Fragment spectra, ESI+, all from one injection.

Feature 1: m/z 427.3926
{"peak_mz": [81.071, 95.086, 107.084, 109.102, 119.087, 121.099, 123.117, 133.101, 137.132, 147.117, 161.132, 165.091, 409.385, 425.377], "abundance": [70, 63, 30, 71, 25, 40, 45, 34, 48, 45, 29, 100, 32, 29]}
Small ions: 165.091 C10H13O2+, 161.132 C12H17+, 137.132 C10H17+, 133.101 C10H13+, 107.084 C8H11+, 95.086 C7H11+. Formula: undetermined. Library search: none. Eluted at 7.6 min.

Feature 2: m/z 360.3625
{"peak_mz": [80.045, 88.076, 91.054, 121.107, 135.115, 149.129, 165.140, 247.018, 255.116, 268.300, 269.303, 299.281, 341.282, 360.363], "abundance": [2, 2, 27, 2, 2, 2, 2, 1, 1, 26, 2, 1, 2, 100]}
[M]+ of C25H46N; a weak lead is Cetalkonium, CCCCCCCCCCCCCCCC[N+](C)(C)Cc1ccccc1 or something close to it. Likely class: Benzene and substituted derivatives. Eluted at 6.7 min.
Ranked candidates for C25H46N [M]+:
- Cetalkonium, CCCCCCCCCCCCCCCC[N+](C)(C)Cc1ccccc1 0.58
- none of these 0.42
Peak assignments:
- 360.363 = C25H46N+ precursor
- 268.300 = C18H38N+ (C7H8 lost)
- 91.054 = C7H7+

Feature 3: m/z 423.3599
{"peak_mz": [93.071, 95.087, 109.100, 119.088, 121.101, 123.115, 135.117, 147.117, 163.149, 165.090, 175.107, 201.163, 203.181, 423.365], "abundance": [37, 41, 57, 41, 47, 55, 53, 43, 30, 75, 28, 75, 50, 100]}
Small ions: 147.117 C11H15+, 135.117 C10H15+, 121.101 C9H13+, 109.100 C8H13+. Formula: undetermined. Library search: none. Eluted at 7.1 min.

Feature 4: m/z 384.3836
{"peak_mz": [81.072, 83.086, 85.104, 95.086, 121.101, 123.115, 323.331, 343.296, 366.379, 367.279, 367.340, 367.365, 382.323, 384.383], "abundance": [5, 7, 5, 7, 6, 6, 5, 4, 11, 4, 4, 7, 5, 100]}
Ion formula probably C24H50NO2+. Eluted at 7.5 min.

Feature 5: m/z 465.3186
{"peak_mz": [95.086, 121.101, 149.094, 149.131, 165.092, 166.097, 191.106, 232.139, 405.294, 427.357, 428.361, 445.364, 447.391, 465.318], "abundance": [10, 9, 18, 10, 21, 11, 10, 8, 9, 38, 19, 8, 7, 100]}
Small ions: 121.101 C9H13+, 95.086 C7H11+. Formula: undetermined. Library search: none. Eluted at 6.4 min.

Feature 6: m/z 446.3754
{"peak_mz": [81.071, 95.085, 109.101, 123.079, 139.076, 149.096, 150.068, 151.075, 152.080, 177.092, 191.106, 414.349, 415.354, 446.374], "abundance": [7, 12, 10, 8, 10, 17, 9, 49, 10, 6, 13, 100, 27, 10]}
Precursor loses CH4O to 414.349. Small ions: 149.096 C10H13O+, 109.101 C8H13+, 95.085 C7H11+. Formula: undetermined. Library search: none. Eluted at 7.7 min.

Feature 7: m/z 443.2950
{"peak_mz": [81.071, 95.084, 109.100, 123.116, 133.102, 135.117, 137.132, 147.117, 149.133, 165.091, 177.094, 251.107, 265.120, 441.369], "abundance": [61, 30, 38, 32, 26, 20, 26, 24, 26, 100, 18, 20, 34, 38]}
Small ions: 165.091 C10H13O2+, 147.117 C11H15+, 137.132 C10H17+, 135.117 C10H15+, 123.116 C9H15+, 109.100 C8H13+. Formula: undetermined. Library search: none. Eluted at 7.1 min.

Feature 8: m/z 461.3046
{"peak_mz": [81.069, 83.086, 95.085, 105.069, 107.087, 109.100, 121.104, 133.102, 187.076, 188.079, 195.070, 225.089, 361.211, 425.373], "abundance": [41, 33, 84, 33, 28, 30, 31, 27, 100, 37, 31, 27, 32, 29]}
Ion formula probably C31H41O3+. Much of the strong signal is not assigned to this ion. Eluted at 6.9 min.

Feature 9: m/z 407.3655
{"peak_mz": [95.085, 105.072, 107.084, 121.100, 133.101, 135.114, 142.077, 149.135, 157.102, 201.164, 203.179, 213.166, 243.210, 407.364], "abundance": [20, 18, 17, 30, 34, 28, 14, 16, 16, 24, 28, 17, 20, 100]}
Ion formula probably C30H47+. Eluted at 6.6 min.

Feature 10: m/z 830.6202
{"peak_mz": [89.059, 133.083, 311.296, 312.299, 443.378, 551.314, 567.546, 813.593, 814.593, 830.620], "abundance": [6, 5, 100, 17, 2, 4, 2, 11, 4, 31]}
Precursor loses NH3 to 813.593. Small ions: 89.059 C4H9O2+. Formula: undetermined. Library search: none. Eluted at 6.0 min.

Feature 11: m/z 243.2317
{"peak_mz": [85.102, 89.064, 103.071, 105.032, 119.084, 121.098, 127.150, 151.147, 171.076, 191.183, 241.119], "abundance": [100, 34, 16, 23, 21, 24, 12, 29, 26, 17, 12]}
C15H31O2+; most likely C15H30O2 as [M+H]+. No structure assigned. Eluted at 5.9 min.

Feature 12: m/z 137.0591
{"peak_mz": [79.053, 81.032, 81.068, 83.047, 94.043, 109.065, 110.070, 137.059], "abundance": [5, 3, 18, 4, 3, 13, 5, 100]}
Ion formula probably C8H9O2+. This spectrum alone may not be enough to confirm it. Eluted at 6.2 min.

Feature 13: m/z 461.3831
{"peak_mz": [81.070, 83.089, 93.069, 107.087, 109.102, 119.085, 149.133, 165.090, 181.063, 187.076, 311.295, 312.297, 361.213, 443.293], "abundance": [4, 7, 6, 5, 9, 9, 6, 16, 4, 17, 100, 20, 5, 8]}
C26H53O6+; most likely C26H52O6 as [M+H]+. No structure assigned. Eluted at 6.6 min.

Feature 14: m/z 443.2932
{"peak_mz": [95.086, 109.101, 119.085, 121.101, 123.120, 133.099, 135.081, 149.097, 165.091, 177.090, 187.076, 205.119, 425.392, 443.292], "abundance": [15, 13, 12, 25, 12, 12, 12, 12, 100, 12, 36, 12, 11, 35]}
Ion formula probably C31H39O2+. This scan alone may not settle the call. Eluted at 6.6 min.
Ranked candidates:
- CC(=CCCC(C)=CCC1=C(C)C(=O)c2ccccc2C1=O)CCC=C(C)CCC1OC1(C)C as [M+H-H2O]+ 0.07
- omega-hydroxymenaquinone-4, CC(=CCCC(C)=CCCC(C)=CCCC(C)=CCC1=C(C)C(=O)c2ccccc2C1=O)CO as [M+H-H2O]+ 0.07
- CC(C)=CCCC(C)=CCCC(C)=CC=CC(C)=CCC1=C(C)C(=O)c2ccccc2C1=O as [M+H]+ (in silico) 0.05
- none of these 0.81
Peak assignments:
- 443.292 = C31H39O2+ precursor
- 177.090 = C11H13O2+
- 165.091 = C10H13O2+
- 121.101 = C9H13+
- 119.085 = C9H11+
- 109.101 = C8H13+
- 95.086 = C7H11+

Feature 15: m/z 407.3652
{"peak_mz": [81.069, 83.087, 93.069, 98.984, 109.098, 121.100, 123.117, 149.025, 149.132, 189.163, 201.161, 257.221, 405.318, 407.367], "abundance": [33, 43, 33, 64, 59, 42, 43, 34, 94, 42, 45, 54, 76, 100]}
Ion formula probably C30H47+. This scan alone may not settle the call. Much of the strong signal is not assigned to this ion. Eluted at 7.4 min.

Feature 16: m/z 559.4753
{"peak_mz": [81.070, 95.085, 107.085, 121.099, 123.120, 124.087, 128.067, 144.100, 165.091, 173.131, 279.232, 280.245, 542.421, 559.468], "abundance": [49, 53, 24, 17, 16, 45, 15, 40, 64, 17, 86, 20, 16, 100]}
Small ions: 173.131 C13H17+, 165.091 C10H13O2+, 107.085 C8H11+, 95.085 C7H11+, 81.070 C6H9+. Formula: undetermined. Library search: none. Eluted at 7.7 min.

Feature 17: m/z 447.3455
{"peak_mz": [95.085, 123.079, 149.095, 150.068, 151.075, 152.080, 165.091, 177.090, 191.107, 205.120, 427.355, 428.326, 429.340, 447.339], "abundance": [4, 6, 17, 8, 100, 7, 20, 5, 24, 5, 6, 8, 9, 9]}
[M+H]+ of C28H46O4; a weak lead is 13'-Carboxy-gamma-tocopherol, Cc1c(O)cc2c(c1C)OC(C)(CCCC(C)CCCC(C)CCCC(C)C(=O)O)CC2 or something close to it. Likely class: Prenol lipids. Eluted at 6.3 min.
Ranked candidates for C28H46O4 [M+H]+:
- 13'-Carboxy-gamma-tocopherol, Cc1c(O)cc2c(c1C)OC(C)(CCCC(C)CCCC(C)CCCC(C)C(=O)O)CC2 0.51
- CC1=C(C)C(=O)C(CCC(C)CCCC(C)CCCC(C)CCCC(C)C(=O)O)=CC1=O 0.11
- COc1cc(C)c2c(c1)CCC(C)(CCCC(C)CCCC(C)CCCC(C)C(=O)O)O2 0.03
- none of these 0.35
Peak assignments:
- 191.107 = C12H15O2+
- 177.090 = C11H13O2+
- 165.091 = C10H13O2+
- 151.075 = C9H11O2+
- 149.095 = C10H13O+
- 123.079 = C8H11O+

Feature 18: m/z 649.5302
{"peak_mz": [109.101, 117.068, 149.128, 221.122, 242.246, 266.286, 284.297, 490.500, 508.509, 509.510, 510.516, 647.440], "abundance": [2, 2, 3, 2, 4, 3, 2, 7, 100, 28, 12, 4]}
C35H74N2O6P+; most likely C35H73N2O6P as [M+H]+. No structure assigned. Likely class: Organic phosphoric acids and derivatives. Eluted at 7.2 min.
Peak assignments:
- 508.509 = C33H66NO2+
- 242.246 = C15H32NO+

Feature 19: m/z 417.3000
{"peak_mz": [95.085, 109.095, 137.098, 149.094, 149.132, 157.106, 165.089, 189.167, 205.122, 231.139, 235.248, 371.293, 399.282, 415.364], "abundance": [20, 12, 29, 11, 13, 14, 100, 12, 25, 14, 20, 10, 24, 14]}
Ion formula probably C26H41O4+. Much of the strong signal is not assigned to this ion. Eluted at 5.8 min.

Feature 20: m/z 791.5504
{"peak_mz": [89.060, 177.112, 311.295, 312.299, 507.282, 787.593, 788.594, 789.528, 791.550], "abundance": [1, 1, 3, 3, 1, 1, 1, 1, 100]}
Ion formula probably C40H80NaO13+. This ion alone may not settle the call. Eluted at 6.0 min.

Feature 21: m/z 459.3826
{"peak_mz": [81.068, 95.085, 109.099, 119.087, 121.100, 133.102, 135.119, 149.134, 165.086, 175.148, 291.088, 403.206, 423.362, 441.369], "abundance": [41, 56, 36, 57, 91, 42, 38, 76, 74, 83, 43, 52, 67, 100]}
Ion formula C30H51O3+; adduct and structure open. Much of the strong signal is not assigned to this ion. Eluted at 6.4 min.

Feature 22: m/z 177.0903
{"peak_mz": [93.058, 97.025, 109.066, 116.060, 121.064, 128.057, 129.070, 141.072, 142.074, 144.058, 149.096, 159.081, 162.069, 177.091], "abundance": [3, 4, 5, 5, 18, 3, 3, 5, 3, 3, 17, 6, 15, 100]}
Ion formula C11H13O2+; adduct and structure open. This scan alone may not settle the call. Eluted at 6.2 min.

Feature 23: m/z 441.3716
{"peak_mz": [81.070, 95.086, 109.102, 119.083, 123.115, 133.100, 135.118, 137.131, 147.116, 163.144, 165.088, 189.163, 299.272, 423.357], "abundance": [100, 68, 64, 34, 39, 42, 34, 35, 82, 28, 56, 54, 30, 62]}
Ion formula C30H49O2+; adduct and structure open. Eluted at 7.2 min.

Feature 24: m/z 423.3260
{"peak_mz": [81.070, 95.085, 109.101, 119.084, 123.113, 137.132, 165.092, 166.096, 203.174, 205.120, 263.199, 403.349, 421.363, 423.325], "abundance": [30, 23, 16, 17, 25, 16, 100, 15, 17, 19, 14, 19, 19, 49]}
Ion formula probably C29H43O2+. This scan alone may not settle the call. Eluted at 7.3 min.

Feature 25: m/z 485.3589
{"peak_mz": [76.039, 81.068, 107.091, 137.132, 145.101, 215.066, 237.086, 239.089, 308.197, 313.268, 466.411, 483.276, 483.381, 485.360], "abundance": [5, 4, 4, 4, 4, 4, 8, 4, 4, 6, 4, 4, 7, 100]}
Ion formula probably C29H50NaO4+. This ion alone may not settle the call. Eluted at 7.1 min.

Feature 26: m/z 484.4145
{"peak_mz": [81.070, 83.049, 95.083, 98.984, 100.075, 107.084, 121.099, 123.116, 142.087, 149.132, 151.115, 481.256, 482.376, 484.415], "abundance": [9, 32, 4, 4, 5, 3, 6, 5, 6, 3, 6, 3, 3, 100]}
Ion formula probably C32H54NO2+. Eluted at 7.5 min.
Peak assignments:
- 484.415 = C32H54NO2+ precursor
- 149.132 = C11H17+
- 123.116 = C9H15+
- 100.075 = C5H10NO+
- 83.049 = C5H7O+
- 81.070 = C6H9+

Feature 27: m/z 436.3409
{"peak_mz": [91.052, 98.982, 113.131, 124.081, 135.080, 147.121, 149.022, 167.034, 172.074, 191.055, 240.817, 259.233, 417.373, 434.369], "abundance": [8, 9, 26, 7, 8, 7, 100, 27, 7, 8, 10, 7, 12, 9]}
C26H46NO4+; most likely C26H42O4 as [M+NH4]+. No structure assigned. Likely class: Benzene and substituted derivatives. Eluted at 7.2 min.
Ranked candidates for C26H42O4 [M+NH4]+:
- Dinonyl phthalate, CCCCCCCCCOC(=O)c1ccccc1C(=O)OCCCCCCCCC 0.13
- 2-octadecoxycarbonylbenzoic acid, CCCCCCCCCCCCCCCCCCOC(=O)c1ccccc1C(=O)O 0.11
- Octyl decyl phthalate, CCCCCCCCCCOC(=O)c1ccccc1C(=O)OCCCCCCCC 0.09
- 1-O-heptyl 2-O-undecyl benzene-1,2-dicarboxylate, CCCCCCCCCCCOC(=O)c1ccccc1C(=O)OCCCCCCC 0.04
- none of these 0.63
Peak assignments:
- 149.022 = C8H5O3+
- 135.080 = C9H11O+
- 113.131 = C8H17+

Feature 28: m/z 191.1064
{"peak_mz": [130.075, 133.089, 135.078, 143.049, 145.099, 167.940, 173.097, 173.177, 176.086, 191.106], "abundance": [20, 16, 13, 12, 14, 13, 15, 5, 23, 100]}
C12H15O2+; most likely C12H14O2 as [M+H]+. No structure assigned. Eluted at 6.8 min.

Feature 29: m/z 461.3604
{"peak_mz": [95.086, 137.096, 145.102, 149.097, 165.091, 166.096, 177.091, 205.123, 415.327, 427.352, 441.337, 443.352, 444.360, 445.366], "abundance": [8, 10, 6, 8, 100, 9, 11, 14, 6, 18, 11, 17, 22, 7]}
C29H49O4+; most likely C29H48O4 as [M+H]+. No structure assigned. Likely class: Prenol lipids. Eluted at 5.8 min.
Ranked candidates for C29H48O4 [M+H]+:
- 13'-carboxy-alpha-tocopherol, Cc1c(C)c2c(c(C)c1O)CCC(C)(CCCC(C)CCCC(C)CCCC(C)C(=O)O)O2 0.30
- none of these 0.70
Peak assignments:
- 444.360 = C29H48O3+•
- 443.352 = C29H47O3+ (H2O lost)
- 205.123 = C13H17O2+
- 165.091 = C10H13O2+
- 137.096 = C9H13O+

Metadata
Sample origin: Homo sapiens
Acquired on: maXis
Preparation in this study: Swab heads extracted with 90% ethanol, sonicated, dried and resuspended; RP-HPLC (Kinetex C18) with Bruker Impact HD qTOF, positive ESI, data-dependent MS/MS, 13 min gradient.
Extract: 90% ethanol
Material: feces (swab extract)
Method: RP C18 LC-MS/MS positive, maXis qTOF
Data set: AMG 500 antibiotics 09222016
